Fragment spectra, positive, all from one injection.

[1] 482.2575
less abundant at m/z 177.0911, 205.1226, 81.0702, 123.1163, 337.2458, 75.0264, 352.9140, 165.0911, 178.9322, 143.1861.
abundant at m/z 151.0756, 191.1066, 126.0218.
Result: C25H40NO6S+; most likely C25H39NO6S as [M+H]+. No structure assigned. This scan alone may not settle the call. Confidence 0.81. Retention 5.1 min.
Peak formulas, by exact mass: 75.0264 = C3H7S+; 81.0702 = C6H9+; 123.1163 = C9H15+; 126.0218 = C2H8NO3S+; 151.0756 = C9H11O2+; 165.0911 = C10H13O2+; 177.0911 = C11H13O2+; 191.1066 = C12H15O2+; 205.1226 = C13H17O2+
Chance of each structure for C25H39NO6S [M+H]+: CC(=CCCC1(C)CCc2cc(O)c(C)c(C)c2O1)CCCC(C)C(=O)NCCS(=O)(=O)O (in silico) (0.13); something else (0.87)

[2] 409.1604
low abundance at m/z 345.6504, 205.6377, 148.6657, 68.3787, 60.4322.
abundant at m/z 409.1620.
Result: Ion formula probably C22H26NaO6+. This scan alone may not settle the call. Retention 5.0 min.

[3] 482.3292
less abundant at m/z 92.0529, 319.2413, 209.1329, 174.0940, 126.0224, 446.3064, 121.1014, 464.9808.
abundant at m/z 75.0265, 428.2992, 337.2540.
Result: Tentatively CSCCNC(=O)CCC(C)C1CCC2C3C(O)CC4CC(O)CCC4(C)C3CC(O)C12C (C27H47NO4S, [M+H]+). Likely class: Steroids and steroid derivatives. Confidence 0.52. Retention 5.1 min.
Peak formulas, by exact mass: 75.0265 = C3H7S+; 92.0529 = C3H10NS+; 121.1014 = C9H13+; 126.0224 = C2H8NO3S+; 174.0940 = C8H16NOS+; 209.1329 = C16H17+; 319.2413 = C24H31+ (loss of C3H17NO4S); 337.2540 = C24H33O+ (loss of C3H15NO3S); 428.2992 = C27H42NOS+ (loss of 3 H2O)
Chance of each structure for C27H47NO4S [M+H]+: CSCCNC(=O)CCC(C)C1CCC2C3C(O)CC4CC(O)CCC4(C)C3CC(O)C12C (0.52); CSCCNC(=O)CCC(C)C1CCC2C3C(O)C(O)C4CC(O)CCC4(C)C3CCC12C (0.23); something else (0.25)

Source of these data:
Organism: Mus musculus
Acquired on: Q Exactive
Preparation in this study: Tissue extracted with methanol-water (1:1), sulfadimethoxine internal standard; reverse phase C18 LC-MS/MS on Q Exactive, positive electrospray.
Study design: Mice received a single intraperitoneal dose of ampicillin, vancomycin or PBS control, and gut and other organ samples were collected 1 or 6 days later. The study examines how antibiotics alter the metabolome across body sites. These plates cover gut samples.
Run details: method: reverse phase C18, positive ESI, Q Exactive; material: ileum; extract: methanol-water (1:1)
Study: ABX 3D Mouse Plates 1-16
Keywords: 3DMouse
